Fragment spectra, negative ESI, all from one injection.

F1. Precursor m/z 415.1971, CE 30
59.014	100	C2H3O2-
77.876	17
87.009	24	C3H3O3-
99.045	22	C5H7O2-
408.902	19
Result: Ion formula C20H31O9-; adduct and structure open. This scan alone may not settle the call. (p = 0.91) The spectrum may be mixed. It comes off at 2.3 min.

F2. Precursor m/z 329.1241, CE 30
59.014	100	C2H3O2-
87.009	9	C3H3O3-
143.072	10	C7H11O3- (C8H10O5 lost)
214.919	10
Result: Ion formula probably C15H21O8-. This scan alone may not settle the call. (p = 0.83) The spectrum may be mixed. It comes off at 2.3 min.

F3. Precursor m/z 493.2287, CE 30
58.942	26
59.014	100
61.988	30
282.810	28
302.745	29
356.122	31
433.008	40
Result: Ion formula C22H37O12-; adduct and structure open. Another ion of the same compound would help confirm this. Much of the strong signal is not assigned to this ion. The spectrum may be mixed. It comes off at 2.2 min.

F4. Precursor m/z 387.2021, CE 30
59.014	100	C2H3O2-
87.009	32	C3H3O3-
141.018	33
247.295	20
387.206	39	C19H31O8- precursor
Result: Ion formula probably C19H31O8-. (p = 0.88) The spectrum may be mixed. It comes off at 2.2 min.

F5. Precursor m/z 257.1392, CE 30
83.050	28	C5H7O- (C8H14O4 lost)
87.009	63	C3H3O3- (C10H18O2 lost)
99.045	26	C5H7O2- (C8H14O3 lost)
127.040	25	C6H7O3- (C7H14O2 lost)
137.061	36	C8H9O2- (C5H12O3 lost)
153.092	36	C9H13O2- (C4H8O3 lost)
155.071	31	C8H11O3- (C5H10O2 lost)
199.062	27	C9H11O5- (C4H10 lost)
211.207	37
257.141	100	C13H21O5- precursor
Result: Ion formula probably C13H21O5-. (p = 0.83) The spectrum may be mixed. It comes off at 2.2 min.

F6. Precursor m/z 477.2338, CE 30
59.014	100	C2H3O2-
61.988	22
99.046	22	C5H7O2-
190.169	21
315.148	20
Result: Ion formula probably C22H37O11-. (p = 0.84) The spectrum may be mixed. It comes off at 2.3 min.

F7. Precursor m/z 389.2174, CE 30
50.948	11
59.014	100	C2H3O2-
84.004	10
282.884	12
Result: Ion formula probably C19H33O8-. (p = 0.68) The spectrum may be mixed. It comes off at 2.3 min.

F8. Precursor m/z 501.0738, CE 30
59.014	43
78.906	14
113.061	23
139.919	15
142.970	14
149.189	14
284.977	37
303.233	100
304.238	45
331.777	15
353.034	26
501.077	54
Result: No confident match or formula. The spectrum may be mixed. It comes off at 2.3 min.

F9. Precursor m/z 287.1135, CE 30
59.014	100	C2H3O2-
87.009	22	C3H3O3-
203.972	12
287.115	42	C13H19O7- precursor
Result: Ion formula probably C13H19O7-. (p = 0.56). It comes off at 2.2 min.

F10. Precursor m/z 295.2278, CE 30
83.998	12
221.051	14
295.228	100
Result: Ion formula C18H31O3-; adduct and structure open. This scan alone may not settle the call. The spectrum may be mixed. It comes off at 2.3 min.

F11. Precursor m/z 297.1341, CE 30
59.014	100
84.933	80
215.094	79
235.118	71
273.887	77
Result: Ion formula probably C15H21O6-. This scan alone may not settle the call. The spectrum may be mixed. It comes off at 2.2 min.

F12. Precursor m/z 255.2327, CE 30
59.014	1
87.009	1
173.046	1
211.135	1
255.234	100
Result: Ion formula C16H31O2-; adduct and structure open. This scan alone may not settle the call. It comes off at 2.2 min.

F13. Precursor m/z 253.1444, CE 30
55.057	17
59.035	15
101.945	15
209.155	100	C13H21O2- (CO2 lost)
219.141	16
Result: Likely formula C14H22O4 ([M-H]-, ion C14H21O4-). (p = 0.78) The spectrum may be mixed. It comes off at 2.3 min.
Candidates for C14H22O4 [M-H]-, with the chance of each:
- 26% C=C1C(=O)OC(CCCCCCCC)C1C(=O)O
- 3% 4-methyl-2-octyl-5-oxo-2H-furan-3-carboxylic acid, CCCCCCCCC1OC(=O)C(C)=C1C(=O)O
- 71% other

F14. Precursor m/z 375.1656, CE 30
57.035	19	C3H5O-
59.014	98	C2H3O2-
61.988	16
73.029	15	C3H5O2-
87.009	20	C3H3O3-
143.072	19	C7H11O3-
290.928	14
292.954	12
359.012	100
Result: Ion formula probably C17H27O9-. This scan alone may not settle the call. (p = 0.76) The spectrum may be mixed. It comes off at 2.3 min.

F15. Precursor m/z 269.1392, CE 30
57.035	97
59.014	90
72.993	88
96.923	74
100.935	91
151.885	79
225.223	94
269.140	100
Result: Ion formula probably C14H21O5-. This scan alone may not settle the call. The spectrum may be mixed. It comes off at 2.3 min.

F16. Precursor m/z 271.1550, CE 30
59.014	75	C2H3O2-
96.986	51
97.945	49
131.082	54
141.056	100	C7H9O3- (C7H14O2 lost)
173.047	58
183.103	82	C10H15O3- (C4H8O2 lost)
Result: Ion formula C14H23O5-; adduct and structure open. This scan alone may not settle the call. (p = 0.95) The spectrum may be mixed. It comes off at 2.3 min.

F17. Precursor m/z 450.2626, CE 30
59.014	42	C2H3O2-
61.988	76
133.854	28
253.218	100	C16H29O2- (C5H12NO5P lost)
381.961	28
Result: Ion formula probably C21H41NO7P-. This scan alone may not settle the call. (p = 0.70) The spectrum may be mixed. It comes off at 2.3 min.

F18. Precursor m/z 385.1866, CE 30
57.035	41	C3H5O-
59.014	100	C2H3O2-
385.189	38	C19H29O8- precursor
Result: Ion formula probably C19H29O8-. (p = 0.75) The spectrum may be mixed. It comes off at 2.2 min.

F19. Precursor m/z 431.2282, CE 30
59.014	100	C2H3O2-
87.009	30	C3H3O3-
113.060	23	C6H9O2-
217.971	17
Result: Ion formula probably C21H35O9-. (p = 0.75). It comes off at 2.2 min.

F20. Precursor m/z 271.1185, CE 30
57.921	31
87.009	44	C3H3O3- (C10H16O3 lost)
90.860	27
97.066	44	C6H9O- (C7H10O5 lost)
99.046	28	C5H7O2- (C8H12O4 lost)
141.056	100	C7H9O3- (C6H10O3 lost)
213.149	32
271.120	93	C13H19O6- precursor
Result: Ion formula probably C13H19O6-. (p = 0.65) The spectrum may be mixed. It comes off at 2.2 min.
Candidates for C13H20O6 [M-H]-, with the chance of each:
- 10% 7-[2-(2-methylprop-2-enoyloxy)ethoxy]-7-oxoheptanoic acid, C=C(C)C(=O)OCCOC(=O)CCCCCC(=O)O
- 4% 5-methyl-6-oxo-6-(3-prop-2-enoyloxypropoxy)hexanoic acid, C=CC(=O)OCCCOC(=O)C(C)CCCC(=O)O
- 86% other

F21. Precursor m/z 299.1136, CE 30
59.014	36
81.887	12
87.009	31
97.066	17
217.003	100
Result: Unknown. The spectrum may be mixed. It comes off at 2.3 min.

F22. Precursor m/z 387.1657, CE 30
59.014	100	C2H3O2-
87.009	26	C3H3O3-
97.020	19
141.017	30
Result: Ion formula probably C18H27O9-. (p = 0.85) The spectrum may be mixed. It comes off at 2.3 min.

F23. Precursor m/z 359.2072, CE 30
59.014	100	C2H3O2-
119.952	13
130.857	15
Result: Ion formula probably C18H31O7-. (p = 0.80) The spectrum may be mixed. It comes off at 2.3 min.

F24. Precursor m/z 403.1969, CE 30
59.014	100	C2H3O2-
87.009	25	C3H3O3-
97.066	24	C6H9O-
166.052	17
269.022	19
Result: Ion formula probably C19H31O9-. This scan alone may not settle the call. (p = 0.90). It comes off at 2.2 min.

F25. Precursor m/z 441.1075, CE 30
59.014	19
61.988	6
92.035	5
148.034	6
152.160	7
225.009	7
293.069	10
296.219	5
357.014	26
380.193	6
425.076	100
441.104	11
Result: No annotation. It comes off at 2.2 min.

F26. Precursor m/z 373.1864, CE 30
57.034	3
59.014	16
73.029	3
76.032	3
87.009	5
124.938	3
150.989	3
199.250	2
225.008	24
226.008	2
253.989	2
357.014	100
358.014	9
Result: Ion formula probably C18H29O8-. This scan alone may not settle the call. Much of the strong signal is not assigned to this ion. The spectrum may be mixed. It comes off at 2.3 min.

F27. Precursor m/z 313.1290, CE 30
51.947	18
59.014	100	C2H3O2-
62.924	18
169.048	17
182.055	17
295.229	27
Result: Ion formula probably C15H21O7-. This scan alone may not settle the call. (p = 0.89) The spectrum may be mixed. It comes off at 2.3 min.

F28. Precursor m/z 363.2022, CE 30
59.014	100	C2H3O2-
232.914	28
284.107	27
Result: Ion formula probably C17H31O8-. (p = 0.82) The spectrum may be mixed. It comes off at 2.3 min.

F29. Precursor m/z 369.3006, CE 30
58.059	26
59.014	72	C2H3O2-
369.301	100	C22H41O4- precursor
Result: Ion formula C22H41O4-; adduct and structure open. This scan alone may not settle the call. (p = 0.91) The spectrum may be mixed. It comes off at 2.2 min.

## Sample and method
Source: Caenorhabditis elegans
Mass spectrometer: Thermo Orbitrap ID-X Tribrid
Study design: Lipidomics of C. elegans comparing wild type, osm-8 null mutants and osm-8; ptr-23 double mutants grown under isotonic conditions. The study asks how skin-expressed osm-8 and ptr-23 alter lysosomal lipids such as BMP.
Material: whole worms (day 1 adults)
Time: day 1 adult
Method: negative mode lipidomics, C18
Medium: NGM plates with OP50, 51 mM NaCl
Genotype: osm-8(dr170) mutant
Data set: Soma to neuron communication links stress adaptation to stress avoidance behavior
